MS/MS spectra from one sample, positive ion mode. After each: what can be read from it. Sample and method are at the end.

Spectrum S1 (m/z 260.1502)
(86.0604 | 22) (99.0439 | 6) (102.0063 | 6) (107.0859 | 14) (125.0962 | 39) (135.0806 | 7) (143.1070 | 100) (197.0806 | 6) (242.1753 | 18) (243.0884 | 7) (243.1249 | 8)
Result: Best ion formula, uncertain: C12H22NO5+. Estimated probability 0.51. RT = 99 s.
Peak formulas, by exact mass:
- 197.0806 = C10H13O4+ (loss of C2H9NO)
- 143.1070 = C8H15O2+
- 135.0806 = C9H11O+
- 125.0962 = C8H13O+
- 107.0859 = C8H11+
- 99.0439 = C5H7O2+
- 86.0604 = C4H8NO+

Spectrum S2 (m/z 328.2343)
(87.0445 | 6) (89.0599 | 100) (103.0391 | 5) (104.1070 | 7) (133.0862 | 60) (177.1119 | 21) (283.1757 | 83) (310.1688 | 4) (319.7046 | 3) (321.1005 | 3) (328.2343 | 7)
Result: [M+NH4]+ of C14H30O7; best candidate, uncertain: CCOCCOCCOCCOCCOCCOCCO. Likely class: Organooxygen compounds. Estimated probability 0.62. RT = 100 s.
Peak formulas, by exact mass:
- 328.2343 = C14H34NO7+ (precursor)
- 283.1757 = C12H27O7+ (loss of C2H7N)
- 177.1119 = C8H17O4+
- 133.0862 = C6H13O3+
- 103.0391 = C4H7O3+
- 89.0599 = C4H9O2+
- 87.0445 = C4H7O2+
Structure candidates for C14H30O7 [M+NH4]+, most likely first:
- CCOCCOCCOCCOCCOCCOCCO: 62%
- not listed: 38%

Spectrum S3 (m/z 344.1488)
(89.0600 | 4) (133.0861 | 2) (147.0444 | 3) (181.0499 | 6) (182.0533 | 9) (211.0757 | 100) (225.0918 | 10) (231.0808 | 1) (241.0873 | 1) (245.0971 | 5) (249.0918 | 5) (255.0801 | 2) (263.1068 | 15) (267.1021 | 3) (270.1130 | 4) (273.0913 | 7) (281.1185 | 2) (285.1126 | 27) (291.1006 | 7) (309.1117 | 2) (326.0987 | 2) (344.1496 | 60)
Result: Best ion formula, uncertain: C19H22NO5+. Estimated probability 0.84. RT = 100 s.
Peak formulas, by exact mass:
- 344.1496 = C19H22NO5+ (precursor)
- 285.1126 = C17H17O4+ (loss of C2H5NO)
- 273.0913 = C19H13O2+ (loss of H9NO3)
- 270.1130 = C16H16NO3+ (loss of C3H6O2)
- 263.1068 = C18H15O2+ (loss of CH7NO3)
- 249.0918 = C17H13O2+ (loss of C2H9NO3)
- 245.0971 = C18H13O+ (loss of CH9NO4)
- 225.0918 = C15H13O2+
- 211.0757 = C14H11O2+
- 181.0499 = C9H9O4+

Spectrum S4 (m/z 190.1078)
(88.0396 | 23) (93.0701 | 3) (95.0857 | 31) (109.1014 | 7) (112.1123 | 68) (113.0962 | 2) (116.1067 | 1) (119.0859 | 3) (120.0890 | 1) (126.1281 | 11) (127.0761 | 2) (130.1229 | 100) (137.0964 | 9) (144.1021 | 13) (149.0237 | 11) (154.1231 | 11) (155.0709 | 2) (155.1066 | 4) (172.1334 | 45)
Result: Best ion formula, uncertain: C8H16NO4+. Estimated probability 0.81. RT = 100 s.
Peak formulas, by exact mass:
- 144.1021 = C7H14NO2+ (loss of CH2O2)
- 112.1123 = C7H14N+ (loss of CH2O4)
- 95.0857 = C7H11+ (loss of CH5NO4)
- 88.0396 = C3H6NO2+

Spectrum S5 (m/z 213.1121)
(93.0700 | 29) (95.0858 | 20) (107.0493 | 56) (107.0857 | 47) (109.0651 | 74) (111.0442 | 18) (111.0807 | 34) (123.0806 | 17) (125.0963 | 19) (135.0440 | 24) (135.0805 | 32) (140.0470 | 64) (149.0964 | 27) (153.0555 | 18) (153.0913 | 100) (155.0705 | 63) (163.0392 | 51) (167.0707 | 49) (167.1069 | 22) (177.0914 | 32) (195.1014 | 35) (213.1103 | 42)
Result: Best ion formula, uncertain: C11H17O4+. A better scan would help confirm this. Estimated probability 0.53. RT = 105 s.
Peak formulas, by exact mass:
- 213.1103 = C11H17O4+ (precursor)
- 195.1014 = C11H15O3+ (loss of H2O)
- 177.0914 = C11H13O2+ (loss of 2 H2O)
- 167.1069 = C10H15O2+ (loss of CH2O2)
- 167.0707 = C9H11O3+ (loss of C2H6O)
- 155.0705 = C8H11O3+ (loss of C3H6O)
- 153.0913 = C9H13O2+ (loss of C2H4O2)
- 153.0555 = C8H9O3+ (loss of C3H8O)
- 149.0964 = C10H13O+ (loss of CH2O2 + H2O)
- 140.0470 = C7H8O3+•
- 135.0805 = C9H11O+ (loss of C2H6O3)
- 135.0440 = C8H7O2+ (loss of C3H10O2)
- 125.0963 = C8H13O+ (loss of C3H4O3)
- 111.0807 = C7H11O+
- 111.0442 = C6H7O2+
- 109.0651 = C7H9O+
- 107.0857 = C8H11+
- 107.0493 = C7H7O+
- 95.0858 = C7H11+
- 93.0700 = C7H9+

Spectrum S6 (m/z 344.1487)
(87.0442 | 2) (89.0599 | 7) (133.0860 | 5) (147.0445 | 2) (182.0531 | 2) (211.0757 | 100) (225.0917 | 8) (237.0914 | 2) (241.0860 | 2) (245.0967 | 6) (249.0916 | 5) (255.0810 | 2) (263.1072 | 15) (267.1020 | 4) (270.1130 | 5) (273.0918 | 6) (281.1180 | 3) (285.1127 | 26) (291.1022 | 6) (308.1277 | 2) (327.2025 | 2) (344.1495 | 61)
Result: Best ion formula, uncertain: C19H22NO5+. Estimated probability 0.84. RT = 108 s.
Peak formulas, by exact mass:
- 344.1495 = C19H22NO5+ (precursor)
- 291.1022 = C19H15O3+ (loss of 2 H2O + NH3)
- 285.1127 = C17H17O4+ (loss of C2H5NO)
- 273.0918 = C19H13O2+ (loss of H9NO3)
- 270.1130 = C16H16NO3+ (loss of C3H6O2)
- 263.1072 = C18H15O2+ (loss of CH7NO3)
- 249.0916 = C17H13O2+ (loss of C2H9NO3)
- 245.0967 = C18H13O+ (loss of CH9NO4)
- 225.0917 = C15H13O2+
- 211.0757 = C14H11O2+

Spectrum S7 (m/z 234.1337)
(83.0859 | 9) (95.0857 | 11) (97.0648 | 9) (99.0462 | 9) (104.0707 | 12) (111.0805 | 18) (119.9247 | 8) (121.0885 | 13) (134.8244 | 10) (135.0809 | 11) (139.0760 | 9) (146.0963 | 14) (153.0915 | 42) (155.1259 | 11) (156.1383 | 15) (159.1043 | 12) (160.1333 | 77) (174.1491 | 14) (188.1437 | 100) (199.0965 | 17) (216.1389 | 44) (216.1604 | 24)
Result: Best ion formula, uncertain: C10H20NO5+. A better scan would help confirm this. Estimated probability 0.86. RT = 108 s.
Peak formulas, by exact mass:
- 199.0965 = C10H15O4+ (loss of H2O + NH3)
- 160.1333 = C8H18NO2+ (loss of C2H2O3)
- 156.1383 = C9H18NO+ (loss of CH2O4)
- 153.0915 = C9H13O2+ (loss of CH7NO3)
- 139.0760 = C8H11O2+ (loss of C2H9NO3)
- 135.0809 = C9H11O+ (loss of CH9NO4)
- 111.0805 = C7H11O+
- 97.0648 = C6H9O+
- 95.0857 = C7H11+
- 83.0859 = C6H11+

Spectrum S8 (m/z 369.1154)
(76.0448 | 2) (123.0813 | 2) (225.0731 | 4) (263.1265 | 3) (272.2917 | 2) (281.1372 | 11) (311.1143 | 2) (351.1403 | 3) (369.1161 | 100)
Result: Best ion formula, uncertain: C15H22NaO9+. A better scan would help confirm this. Estimated probability 0.76. RT = 109 s.
Peak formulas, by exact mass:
- 369.1161 = C15H22NaO9+ (precursor)
- 281.1372 = C13H22NaO5+ (loss of C2O4)
- 263.1265 = C13H20NaO4+
- 225.0731 = C9H14NaO5+

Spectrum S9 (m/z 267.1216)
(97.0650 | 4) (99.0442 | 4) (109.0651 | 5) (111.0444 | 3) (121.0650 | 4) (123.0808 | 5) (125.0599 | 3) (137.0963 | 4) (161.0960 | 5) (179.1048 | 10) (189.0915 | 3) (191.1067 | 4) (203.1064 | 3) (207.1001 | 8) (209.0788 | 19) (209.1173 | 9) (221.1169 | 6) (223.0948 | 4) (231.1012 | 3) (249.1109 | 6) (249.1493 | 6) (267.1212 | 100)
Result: Best ion formula, uncertain: C12H20NaO5+. A better scan would help confirm this. Estimated probability 0.74. RT = 110 s.
Peak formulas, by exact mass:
- 267.1212 = C12H20NaO5+ (precursor)
- 249.1109 = C12H18NaO4+ (loss of H2O)
- 223.0948 = C10H16NaO4+ (loss of C2H4O)
- 209.1173 = C12H17O3+ (loss of H3NaO2)
- 209.0788 = C9H14NaO4+ (loss of C3H6O)
- 207.1001 = C10H16NaO3+ (loss of C2H4O2)
- 191.1067 = C12H15O2+ (loss of H5NaO3)
- 189.0915 = C12H13O2+ (loss of H7NaO3)
- 179.1048 = C9H16NaO2+ (loss of C3H4O3)
- 161.0960 = C11H13O+
- 137.0963 = C9H13O+
- 125.0599 = C7H9O2+
- 121.0650 = C8H9O+
- 111.0444 = C6H7O2+
- 109.0651 = C7H9O+
- 99.0442 = C5H7O2+
- 97.0650 = C6H9O+

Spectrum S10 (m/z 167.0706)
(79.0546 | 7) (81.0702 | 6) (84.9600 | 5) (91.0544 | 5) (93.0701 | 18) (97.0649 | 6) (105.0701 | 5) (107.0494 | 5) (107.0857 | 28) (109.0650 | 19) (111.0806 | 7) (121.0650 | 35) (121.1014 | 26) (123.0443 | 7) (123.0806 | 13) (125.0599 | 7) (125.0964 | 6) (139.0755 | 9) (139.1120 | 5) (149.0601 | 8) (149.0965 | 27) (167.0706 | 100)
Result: C9H11O3+; most likely C9H10O3 as [M+H]+. No structure assigned. Estimated probability 0.80. RT = 111 s.
Peak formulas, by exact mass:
- 167.0706 = C9H11O3+ (precursor)
- 149.0601 = C9H9O2+ (loss of H2O)
- 139.0755 = C8H11O2+ (loss of CO)
- 125.0599 = C7H9O2+ (loss of C2H2O)
- 123.0443 = C7H7O2+ (loss of C2H4O)
- 121.0650 = C8H9O+ (loss of CH2O2)
- 111.0806 = C7H11O+ (loss of C2O2)
- 109.0650 = C7H9O+ (loss of C2H2O2)
- 107.0494 = C7H7O+ (loss of C2H4O2)
- 105.0701 = C8H9+ (loss of CH2O3)
- 97.0649 = C6H9O+ (loss of C3H2O2)
- 93.0701 = C7H9+ (loss of C2H2O3)
- 91.0544 = C7H7+ (loss of C2H4O3)
- 81.0702 = C6H9+ (loss of C3H2O3)
- 79.0546 = C6H7+ (loss of C3H4O3)

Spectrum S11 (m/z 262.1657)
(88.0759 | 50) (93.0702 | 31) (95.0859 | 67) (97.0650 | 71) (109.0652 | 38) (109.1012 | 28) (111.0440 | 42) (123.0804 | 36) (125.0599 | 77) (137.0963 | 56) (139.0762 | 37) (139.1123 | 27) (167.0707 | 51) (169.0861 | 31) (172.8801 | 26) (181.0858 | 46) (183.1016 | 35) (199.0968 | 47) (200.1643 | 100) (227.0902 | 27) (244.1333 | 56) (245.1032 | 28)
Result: Best ion formula, uncertain: C12H24NO5+. Estimated probability 0.69. RT = 111 s.
Peak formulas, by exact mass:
- 200.1643 = C11H22NO2+ (loss of CH2O3)
- 199.0968 = C10H15O4+ (loss of C2H9NO)
- 183.1016 = C10H15O3+ (loss of C2H9NO2)
- 181.0858 = C10H13O3+ (loss of C2H11NO2)
- 169.0861 = C9H13O3+ (loss of C3H11NO2)
- 167.0707 = C9H11O3+ (loss of C3H13NO2)
- 139.1123 = C9H15O+
- 139.0762 = C8H11O2+
- 137.0963 = C9H13O+
- 125.0599 = C7H9O2+
- 111.0440 = C6H7O2+
- 109.1012 = C8H13+
- 109.0652 = C7H9O+
- 97.0650 = C6H9O+
- 95.0859 = C7H11+
- 93.0702 = C7H9+
- 88.0759 = C4H10NO+

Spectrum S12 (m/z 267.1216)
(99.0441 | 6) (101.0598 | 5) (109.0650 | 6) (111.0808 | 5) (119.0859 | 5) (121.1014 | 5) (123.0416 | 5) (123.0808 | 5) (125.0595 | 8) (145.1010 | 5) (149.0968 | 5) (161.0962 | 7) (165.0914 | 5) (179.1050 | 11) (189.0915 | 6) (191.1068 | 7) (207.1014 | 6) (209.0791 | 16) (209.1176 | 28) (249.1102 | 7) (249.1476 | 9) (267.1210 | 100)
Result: C12H20NaO5+; most likely C12H20O5 as [M+Na]+. No structure assigned. Estimated probability 0.73. RT = 115 s.
Peak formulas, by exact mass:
- 267.1210 = C12H20NaO5+ (precursor)
- 249.1102 = C12H18NaO4+ (loss of H2O)
- 209.1176 = C12H17O3+ (loss of H3NaO2)
- 209.0791 = C9H14NaO4+ (loss of C3H6O)
- 207.1014 = C12H15O3+ (loss of H5NaO2)
- 191.1068 = C12H15O2+ (loss of H5NaO3)
- 189.0915 = C12H13O2+ (loss of H7NaO3)
- 179.1050 = C9H16NaO2+ (loss of C3H4O3)
- 165.0914 = C10H13O2+
- 161.0962 = C11H13O+
- 149.0968 = C10H13O+
- 145.1010 = C11H13+
- 125.0595 = C7H9O2+
- 123.0416 = C5H8NaO2+
- 119.0859 = C9H11+
- 111.0808 = C7H11O+
- 109.0650 = C7H9O+
- 101.0598 = C5H9O2+
- 99.0441 = C5H7O2+

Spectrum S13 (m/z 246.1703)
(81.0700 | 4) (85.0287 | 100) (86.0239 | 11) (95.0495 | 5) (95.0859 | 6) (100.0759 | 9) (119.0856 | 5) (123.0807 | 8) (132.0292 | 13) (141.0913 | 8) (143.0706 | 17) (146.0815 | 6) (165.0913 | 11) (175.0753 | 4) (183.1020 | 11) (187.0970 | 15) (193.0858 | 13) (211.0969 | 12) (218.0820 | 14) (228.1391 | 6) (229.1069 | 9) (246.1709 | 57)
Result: Best ion formula, uncertain: C12H24NO4+. Estimated probability 0.86. RT = 116 s.
Peak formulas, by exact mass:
- 246.1709 = C12H24NO4+ (precursor)
- 187.0970 = C9H15O4+ (loss of C3H9N)
- 183.1020 = C10H15O3+ (loss of C2H9NO)
- 165.0913 = C10H13O2+ (loss of C2H11NO2)
- 146.0815 = C6H12NO3+
- 143.0706 = C7H11O3+
- 141.0913 = C8H13O2+
- 132.0292 = C4H6NO4+
- 119.0856 = C9H11+
- 100.0759 = C5H10NO+
- 95.0859 = C7H11+
- 95.0495 = C6H7O+
- 86.0239 = C3H4NO2+
- 85.0287 = C4H5O2+
- 81.0700 = C6H9+

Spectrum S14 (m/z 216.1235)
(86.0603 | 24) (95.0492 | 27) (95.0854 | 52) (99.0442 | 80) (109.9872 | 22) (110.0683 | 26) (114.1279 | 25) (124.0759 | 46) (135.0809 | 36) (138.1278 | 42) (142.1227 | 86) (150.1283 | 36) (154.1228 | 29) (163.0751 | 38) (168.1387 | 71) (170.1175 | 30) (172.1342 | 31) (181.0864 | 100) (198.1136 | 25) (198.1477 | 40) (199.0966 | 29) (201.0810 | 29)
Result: Ion formula C10H18NO4+; adduct and structure open. A better scan would help confirm this. Estimated probability 0.97. RT = 118 s.
Peak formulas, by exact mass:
- 199.0966 = C10H15O4+ (loss of NH3)
- 198.1136 = C10H16NO3+ (loss of H2O)
- 181.0864 = C10H13O3+ (loss of H2O + NH3)
- 172.1342 = C9H18NO2+ (loss of CO2)
- 170.1175 = C9H16NO2+ (loss of CH2O2)
- 163.0751 = C10H11O2+ (loss of 2 H2O + NH3)
- 154.1228 = C9H16NO+ (loss of CH2O3)
- 142.1227 = C8H16NO+ (loss of C2H2O3)
- 138.1278 = C9H16N+ (loss of CH2O4)
- 135.0809 = C9H11O+ (loss of CH7NO3)
- 124.0759 = C7H10NO+ (loss of C3H8O3)
- 114.1279 = C7H16N+
- 99.0442 = C5H7O2+
- 95.0854 = C7H11+
- 95.0492 = C6H7O+
- 86.0603 = C4H8NO+

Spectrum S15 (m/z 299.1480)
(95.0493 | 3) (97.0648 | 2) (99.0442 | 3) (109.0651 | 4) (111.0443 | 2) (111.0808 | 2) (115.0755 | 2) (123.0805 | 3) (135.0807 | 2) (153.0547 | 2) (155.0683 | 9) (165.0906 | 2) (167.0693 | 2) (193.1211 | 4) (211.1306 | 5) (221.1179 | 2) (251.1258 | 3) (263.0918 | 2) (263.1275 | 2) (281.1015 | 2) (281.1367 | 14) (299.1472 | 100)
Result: Best ion formula, uncertain: C13H24NaO6+. A better scan would help confirm this. Estimated probability 0.70. RT = 119 s.
Peak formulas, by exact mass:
- 299.1472 = C13H24NaO6+ (precursor)
- 281.1367 = C13H22NaO5+ (loss of H2O)
- 251.1258 = C12H20NaO4+ (loss of CH4O2)
- 221.1179 = C13H17O3+ (loss of H7NaO3)
- 211.1306 = C10H20NaO3+ (loss of C3H4O3)
- 193.1211 = C10H18NaO2+
- 165.0906 = C10H13O2+
- 155.0683 = C6H12NaO3+
- 153.0547 = C8H9O3+
- 135.0807 = C9H11O+
- 115.0755 = C6H11O2+
- 111.0808 = C7H11O+
- 111.0443 = C6H7O2+
- 109.0651 = C7H9O+
- 99.0442 = C5H7O2+
- 97.0648 = C6H9O+
- 95.0493 = C6H7O+

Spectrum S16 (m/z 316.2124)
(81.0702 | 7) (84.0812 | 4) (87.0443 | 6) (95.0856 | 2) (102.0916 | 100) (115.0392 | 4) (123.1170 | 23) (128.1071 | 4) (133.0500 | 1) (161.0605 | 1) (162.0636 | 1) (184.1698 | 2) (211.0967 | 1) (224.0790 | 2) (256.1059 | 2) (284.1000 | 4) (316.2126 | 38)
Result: C16H30NO5+; most likely C16H29NO5 as [M+H]+. No structure assigned. Estimated probability 0.90. RT = 119 s.
Peak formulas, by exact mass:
- 316.2126 = C16H30NO5+ (precursor)
- 128.1071 = C7H14NO+
- 123.1170 = C9H15+
- 115.0392 = C5H7O3+
- 102.0916 = C5H12NO+
- 87.0443 = C4H7O2+
- 81.0702 = C6H9+
Structure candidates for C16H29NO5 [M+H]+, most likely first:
- COC(=O)CCC(=O)OCCN1C(C)(C)CC(O)CC1(C)C: 11%
- CC1(C)CC(OC(=O)CCCC(=O)O)CC(C)(C)N1CCO (in silico): 3%
- COC(=O)CCC(=O)OC1CC(C)(C)N(CCO)C(C)(C)C1 (in silico): 3%
- not listed: 83%

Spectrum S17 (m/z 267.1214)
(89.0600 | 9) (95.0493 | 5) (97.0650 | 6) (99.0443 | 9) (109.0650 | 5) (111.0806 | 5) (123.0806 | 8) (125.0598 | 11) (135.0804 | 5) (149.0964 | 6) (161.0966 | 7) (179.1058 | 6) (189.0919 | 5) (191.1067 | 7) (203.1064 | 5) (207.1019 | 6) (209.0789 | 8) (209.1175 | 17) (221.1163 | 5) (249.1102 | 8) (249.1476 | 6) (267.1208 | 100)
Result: C12H20NaO5+; most likely C12H20O5 as [M+Na]+. No structure assigned. Estimated probability 0.78. RT = 121 s.
Peak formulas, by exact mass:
- 267.1208 = C12H20NaO5+ (precursor)
- 249.1102 = C12H18NaO4+ (loss of H2O)
- 209.1175 = C12H17O3+ (loss of H3NaO2)
- 209.0789 = C9H14NaO4+ (loss of C3H6O)
- 207.1019 = C12H15O3+ (loss of H5NaO2)
- 191.1067 = C12H15O2+ (loss of H5NaO3)
- 189.0919 = C12H13O2+ (loss of H7NaO3)
- 161.0966 = C11H13O+
- 149.0964 = C10H13O+
- 135.0804 = C9H11O+
- 125.0598 = C7H9O2+
- 111.0806 = C7H11O+
- 109.0650 = C7H9O+
- 99.0443 = C5H7O2+
- 97.0650 = C6H9O+
- 95.0493 = C6H7O+
- 89.0600 = C4H9O2+

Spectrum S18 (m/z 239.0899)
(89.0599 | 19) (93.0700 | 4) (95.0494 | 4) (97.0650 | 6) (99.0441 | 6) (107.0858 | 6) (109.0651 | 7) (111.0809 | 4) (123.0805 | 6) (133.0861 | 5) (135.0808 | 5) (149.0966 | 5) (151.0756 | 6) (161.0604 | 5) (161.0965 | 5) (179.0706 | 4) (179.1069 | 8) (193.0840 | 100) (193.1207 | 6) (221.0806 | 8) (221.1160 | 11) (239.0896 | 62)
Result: C10H16NaO5+; most likely C10H16O5 as [M+Na]+. No structure assigned. Estimated probability 0.89. RT = 122 s.
Peak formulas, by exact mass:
- 239.0896 = C10H16NaO5+ (precursor)
- 193.0840 = C9H14NaO3+ (loss of CH2O2)
- 179.0706 = C10H11O3+ (loss of H5NaO2)
- 161.0604 = C10H9O2+ (loss of H7NaO3)
- 151.0756 = C9H11O2+ (loss of CH5NaO3)
- 135.0808 = C9H11O+
- 133.0861 = C6H13O3+
- 111.0809 = C7H11O+
- 109.0651 = C7H9O+
- 107.0858 = C8H11+
- 99.0441 = C5H7O2+
- 97.0650 = C6H9O+
- 95.0494 = C6H7O+
- 93.0700 = C7H9+
- 89.0599 = C4H9O2+

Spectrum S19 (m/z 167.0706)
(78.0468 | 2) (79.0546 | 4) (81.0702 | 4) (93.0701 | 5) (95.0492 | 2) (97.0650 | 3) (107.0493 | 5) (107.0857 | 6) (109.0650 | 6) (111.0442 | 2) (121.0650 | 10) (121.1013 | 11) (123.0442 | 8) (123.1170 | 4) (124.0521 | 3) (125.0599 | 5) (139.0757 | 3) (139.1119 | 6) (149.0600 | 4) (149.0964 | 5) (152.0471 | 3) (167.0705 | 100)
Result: C9H11O3+; most likely C9H10O3 as [M+H]+. No structure assigned. Estimated probability 0.96. RT = 124 s.
Peak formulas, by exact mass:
- 167.0705 = C9H11O3+ (precursor)
- 152.0471 = C8H8O3+•
- 149.0600 = C9H9O2+ (loss of H2O)
- 139.0757 = C8H11O2+ (loss of CO)
- 125.0599 = C7H9O2+ (loss of C2H2O)
- 124.0521 = C7H8O2+•
- 123.0442 = C7H7O2+ (loss of C2H4O)
- 121.0650 = C8H9O+ (loss of CH2O2)
- 111.0442 = C6H7O2+ (loss of C3H4O)
- 109.0650 = C7H9O+ (loss of C2H2O2)
- 107.0493 = C7H7O+ (loss of C2H4O2)
- 97.0650 = C6H9O+ (loss of C3H2O2)
- 95.0492 = C6H7O+ (loss of C3H4O2)
- 93.0701 = C7H9+ (loss of C2H2O3)
- 81.0702 = C6H9+ (loss of C3H2O3)
- 79.0546 = C6H7+ (loss of C3H4O3)
- 78.0468 = C6H6+•

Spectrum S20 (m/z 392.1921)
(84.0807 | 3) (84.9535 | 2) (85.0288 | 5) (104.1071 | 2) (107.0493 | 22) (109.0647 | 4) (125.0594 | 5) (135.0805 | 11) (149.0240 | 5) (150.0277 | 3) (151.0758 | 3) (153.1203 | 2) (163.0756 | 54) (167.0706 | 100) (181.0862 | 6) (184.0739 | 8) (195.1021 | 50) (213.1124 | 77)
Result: Tentatively Dihydrosyringin, COc1cc(CCCO)cc(OC)c1OC1OC(CO)C(O)C(O)C1O or a related isomer (C17H26O9, [M+NH4]+). Likely class: Organooxygen compounds. Estimated probability 0.60. RT = 128 s.
Peak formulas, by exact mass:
- 213.1124 = C11H17O4+
- 195.1021 = C11H15O3+
- 181.0862 = C10H13O3+
- 167.0706 = C9H11O3+
- 163.0756 = C10H11O2+
- 149.0240 = C8H5O3+
- 135.0805 = C9H11O+
- 125.0594 = C7H9O2+
- 107.0493 = C7H7O+
- 85.0288 = C4H5O2+
Structure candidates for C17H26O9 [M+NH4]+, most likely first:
- Dihydrosyringin, COc1cc(CCCO)cc(OC)c1OC1OC(CO)C(O)C(O)C1O: 60%
- not listed: 40%

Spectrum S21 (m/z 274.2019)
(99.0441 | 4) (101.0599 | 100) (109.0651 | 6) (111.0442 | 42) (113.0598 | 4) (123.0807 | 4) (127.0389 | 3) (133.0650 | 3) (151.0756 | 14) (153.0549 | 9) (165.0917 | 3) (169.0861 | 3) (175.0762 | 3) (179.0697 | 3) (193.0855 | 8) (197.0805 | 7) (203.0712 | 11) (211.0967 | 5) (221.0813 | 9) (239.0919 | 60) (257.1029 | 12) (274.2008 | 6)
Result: Best ion formula, uncertain: C14H28NO4+. Estimated probability 0.79. RT = 129 s.
Peak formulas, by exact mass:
- 274.2008 = C14H28NO4+ (precursor)
- 113.0598 = C6H9O2+
- 111.0442 = C6H7O2+
- 109.0651 = C7H9O+
- 101.0599 = C5H9O2+

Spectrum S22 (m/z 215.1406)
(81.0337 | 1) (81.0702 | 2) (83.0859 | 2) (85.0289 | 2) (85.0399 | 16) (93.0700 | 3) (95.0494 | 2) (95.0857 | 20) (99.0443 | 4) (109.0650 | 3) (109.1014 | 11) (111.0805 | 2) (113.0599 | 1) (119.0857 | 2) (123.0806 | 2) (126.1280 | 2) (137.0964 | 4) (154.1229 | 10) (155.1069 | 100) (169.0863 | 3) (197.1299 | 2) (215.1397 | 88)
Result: Best ion formula, uncertain: C10H19N2O3+. Estimated probability 0.83. RT = 133 s.
Peak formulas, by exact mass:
- 215.1397 = C10H19N2O3+ (precursor)
- 155.1069 = C9H15O2+ (loss of CH4N2O)
- 154.1229 = C9H16NO+ (loss of CH3NO2)
- 109.1014 = C8H13+
- 99.0443 = C5H7O2+
- 95.0857 = C7H11+
- 85.0399 = C3H5N2O+

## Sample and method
Study organism: Homo sapiens
MS platform: Q Exactive
Material: surface swab
Setting: house
Extract: ethanol
Title: Homechem LCMS data
Accession: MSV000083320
